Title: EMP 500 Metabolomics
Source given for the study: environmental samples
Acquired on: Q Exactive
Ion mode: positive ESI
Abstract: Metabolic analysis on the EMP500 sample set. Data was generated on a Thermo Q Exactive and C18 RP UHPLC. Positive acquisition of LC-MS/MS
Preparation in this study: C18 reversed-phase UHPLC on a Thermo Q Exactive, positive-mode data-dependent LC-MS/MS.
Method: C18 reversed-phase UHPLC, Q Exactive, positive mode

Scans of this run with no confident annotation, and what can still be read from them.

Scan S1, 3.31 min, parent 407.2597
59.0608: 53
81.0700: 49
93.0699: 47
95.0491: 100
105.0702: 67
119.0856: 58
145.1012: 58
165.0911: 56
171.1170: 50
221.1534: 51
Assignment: Small ions: 171.1170 C13H15+, 145.1012 C11H13+, 119.0856 C9H11+, 105.0702 C8H9+, 95.0491 C6H7O+, 93.0699 C7H9+, 81.0700 C6H9+, 59.0608 C2H7N2+. Candidate ion formulas, none certain: C27H35O3+ (score 0.19, explains 95%). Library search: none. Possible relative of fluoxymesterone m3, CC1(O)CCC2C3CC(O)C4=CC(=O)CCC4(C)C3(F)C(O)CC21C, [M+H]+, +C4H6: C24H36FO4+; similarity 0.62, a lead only.

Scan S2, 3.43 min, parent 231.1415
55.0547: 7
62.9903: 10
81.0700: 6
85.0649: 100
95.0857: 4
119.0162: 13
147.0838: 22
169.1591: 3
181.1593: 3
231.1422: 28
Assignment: Tentative composition C12H23O2S+.
Peak assignments: m/z 55.0547 C4H7+ (loss of C8H16O2S) | m/z 62.9903 CH3OS+ (loss of C11H20O) | m/z 81.0700 C6H9+ (loss of C6H14O2S) | m/z 85.0649 C5H9O+ (loss of C7H14OS) | m/z 95.0857 C7H11+ (loss of C5H12O2S) | m/z 119.0162 C4H7O2S+ (loss of C8H16) | m/z 147.0838 C7H15OS+ (loss of C5H8O) | m/z 231.1422 precursor

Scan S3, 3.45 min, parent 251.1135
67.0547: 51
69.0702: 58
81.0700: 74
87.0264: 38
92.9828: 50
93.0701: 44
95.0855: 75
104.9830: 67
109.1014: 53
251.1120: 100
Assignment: Candidate ion formulas, none certain: C11H23O2S2+ (score 0.62, explains 83%). Top candidate: [M+H]+ of C11H22O2S2. Under C11H23O2S2+: main product ions: 109.1014 C8H13+, 104.9830 C3H5S2+, 95.0855 C7H11+, 93.0701 C7H9+, 92.9828 C2H5S2+, 87.0264 C4H7S+, 81.0700 C6H9+, 69.0702 C5H9+, 67.0547 C5H7+. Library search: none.

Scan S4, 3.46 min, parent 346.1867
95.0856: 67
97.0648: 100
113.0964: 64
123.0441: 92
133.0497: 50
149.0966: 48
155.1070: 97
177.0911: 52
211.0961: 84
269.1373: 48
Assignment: Small ions: 155.1070 C9H15O2+, 149.0966 C10H13O+, 133.0497 C5H9O4+, 123.0441 C7H7O2+, 113.0964 C7H13O+, 97.0648 C6H9O+, 95.0856 C7H11+. No formula scored well. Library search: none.

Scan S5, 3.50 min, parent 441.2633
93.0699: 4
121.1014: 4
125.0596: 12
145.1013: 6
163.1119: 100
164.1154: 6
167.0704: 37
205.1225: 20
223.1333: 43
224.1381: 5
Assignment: Candidate ion formulas, none certain: C27H37O5+ (score 0.88, explains 92%). Under C27H37O5+: peaks explained: 223.1333 C13H19O3+, 205.1225 C13H17O2+, 167.0704 C9H11O3+, 163.1119 C11H15O+, 145.1013 C11H13+, 125.0596 C7H9O2+, 121.1014 C9H13+, 93.0699 C7H9+. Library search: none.

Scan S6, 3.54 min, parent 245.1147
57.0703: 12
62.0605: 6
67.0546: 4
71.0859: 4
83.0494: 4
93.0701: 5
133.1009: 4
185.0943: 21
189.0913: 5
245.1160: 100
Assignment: Tentative composition C13H18NaO3+.
Peak assignments: m/z 57.0703 C4H9+ (loss of C9H9NaO3) | m/z 67.0546 C5H7+ (loss of C8H11NaO3) | m/z 71.0859 C5H11+ (loss of C8H7NaO3) | m/z 83.0494 C5H7O+ (loss of C8H11NaO2) | m/z 93.0701 C7H9+ (loss of C6H9NaO3) | m/z 133.1009 C10H13+ (loss of C3H5NaO3) | m/z 185.0943 C11H14NaO+ (loss of C2H4O2) | m/z 189.0913 C12H13O2+ (loss of CH5NaO) | m/z 245.1160 precursor
Ranked candidates for C13H18O3 [M+Na]+: CC(=O)OC1CCCC2=CC(=O)CCC21C (7%) | (6-acetyl-3-methyl-1-bicyclo[2.2.2]oct-2-enyl) acetate, CC(=O)OC12C=C(C)C(CC1)CC2C(C)=O (5%) | none of these (88%)

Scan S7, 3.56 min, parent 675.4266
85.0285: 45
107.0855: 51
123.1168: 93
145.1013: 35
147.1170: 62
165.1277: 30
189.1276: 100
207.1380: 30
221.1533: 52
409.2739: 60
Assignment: Small ions: 165.1277 C11H17O+, 147.1170 C11H15+, 145.1013 C11H13+, 123.1168 C9H15+, 107.0855 C8H11+, 85.0285 C4H5O2+. No formula scored well. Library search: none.

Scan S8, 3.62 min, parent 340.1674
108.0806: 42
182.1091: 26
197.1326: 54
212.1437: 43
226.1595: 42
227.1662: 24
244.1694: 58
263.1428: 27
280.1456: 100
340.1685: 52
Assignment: Mass differences fit C2H4O2 to 280.1456. Small ions: 108.0806 C7H10N+. No formula scored well. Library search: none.

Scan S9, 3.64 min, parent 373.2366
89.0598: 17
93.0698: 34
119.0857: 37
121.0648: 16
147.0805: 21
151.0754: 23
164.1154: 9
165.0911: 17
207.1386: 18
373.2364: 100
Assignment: Tentative composition C23H33O4+.
Peak assignments: m/z 93.0698 C7H9+ | m/z 119.0857 C9H11+ | m/z 121.0648 C8H9O+ | m/z 147.0805 C10H11O+ | m/z 151.0754 C9H11O2+ | m/z 165.0911 C10H13O2+ | m/z 207.1386 C13H19O2+ (loss of C10H14O2) | m/z 373.2364 precursor
Ranked candidates for C23H32O4 [M+H]+: CC1CC2C3CCC4=CC(=O)C=CC4(C)C3CCC2(C)C1OC(=O)CCO (24%) | CCC(=O)OC1C(C)CC2C3CCC4=CC(=O)C=CC4(C)C3CCC21CO (16%) | COCC(=O)C1C(C)CC2C3CCC4=CC(=O)C=CC4(C)C3C(O)CC21C (8%) | CC(O)C(=O)OC1C(C)CC2C3CCC4=CC(=O)C=CC4(C)C3CCC21C (6%) | CC1CC2C3CC=C4CC(=O)C=CC4(C)C3CCC2(C)C1OC(=O)CCO (4%) | none of these (42%)

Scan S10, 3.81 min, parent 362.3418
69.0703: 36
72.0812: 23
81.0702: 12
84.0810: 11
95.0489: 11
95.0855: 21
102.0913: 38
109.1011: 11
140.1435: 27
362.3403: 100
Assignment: Candidate ion formulas, none certain: C24H44NO+ (score 0.90, explains 92%). Top candidate: [M+H]+ of C24H43NO. Under C24H44NO+: assigned ions: 140.1435 C9H18N+, 109.1011 C8H13+, 102.0913 C5H12NO+, 95.0855 C7H11+, 95.0489 C6H7O+, 84.0810 C5H10N+, 81.0702 C6H9+, 72.0812 C4H10N+, 69.0703 C5H9+. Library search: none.

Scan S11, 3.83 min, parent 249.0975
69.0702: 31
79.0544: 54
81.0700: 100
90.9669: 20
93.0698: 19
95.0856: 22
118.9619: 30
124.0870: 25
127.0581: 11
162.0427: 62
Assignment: Candidate ion formulas, none certain: C11H13N4O3+ (score 0.60, explains 78%). Top candidate: [M+H]+ of C11H12N4O3. Under C11H13N4O3+: peaks explained: 124.0870 C6H10N3+, 95.0856 C7H11+, 93.0698 C7H9+, 81.0700 C6H9+, 79.0544 C6H7+, 69.0702 C5H9+. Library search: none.

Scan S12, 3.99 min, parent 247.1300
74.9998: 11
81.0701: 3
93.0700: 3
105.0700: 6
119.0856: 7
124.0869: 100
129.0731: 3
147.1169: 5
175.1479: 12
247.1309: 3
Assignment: Small ions: 147.1169 C11H15+, 124.0869 C6H10N3+, 119.0856 C9H11+, 105.0700 C8H9+. Candidate ion formulas, none certain: C11H15N6O+ (score 0.18, explains 66%). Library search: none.

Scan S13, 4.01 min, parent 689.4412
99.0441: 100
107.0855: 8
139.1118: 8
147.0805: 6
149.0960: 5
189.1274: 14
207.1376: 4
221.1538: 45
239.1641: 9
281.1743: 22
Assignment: Candidate ion formulas, none certain: C43H61O7+ (score 0.69, explains 97%). Top candidate: [M+H]+ of C43H60O7. Under C43H61O7+: main product ions: 281.1743 C16H25O4+, 239.1641 C14H23O3+, 221.1538 C14H21O2+, 189.1274 C13H17O+, 149.0960 C10H13O+, 147.0805 C10H11O+, 139.1118 C9H15O+, 107.0855 C8H11+, 99.0441 C5H7O2+. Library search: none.

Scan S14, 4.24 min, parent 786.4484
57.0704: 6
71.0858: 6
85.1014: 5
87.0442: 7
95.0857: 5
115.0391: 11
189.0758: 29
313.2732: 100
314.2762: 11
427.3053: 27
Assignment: Likely formula C36H64O17 ([M+NH4]+, ion C36H68NO17+).
Peak assignments: m/z 57.0704 C4H9+ | m/z 71.0858 C5H11+ | m/z 85.1014 C6H13+ | m/z 87.0442 C4H7O2+ | m/z 95.0857 C7H11+ | m/z 115.0391 C5H7O3+ | m/z 189.0758 C8H13O5+ | m/z 313.2732 C19H37O3+ | m/z 427.3053 C24H43O6+

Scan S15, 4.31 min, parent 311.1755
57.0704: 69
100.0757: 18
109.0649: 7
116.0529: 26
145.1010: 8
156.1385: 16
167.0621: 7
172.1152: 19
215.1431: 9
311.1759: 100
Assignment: Small ions: 156.1385 C9H18NO+, 145.1010 C11H13+, 109.0649 C7H9O+, 100.0757 C5H10NO+, 57.0704 C4H9+. No formula scored well. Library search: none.
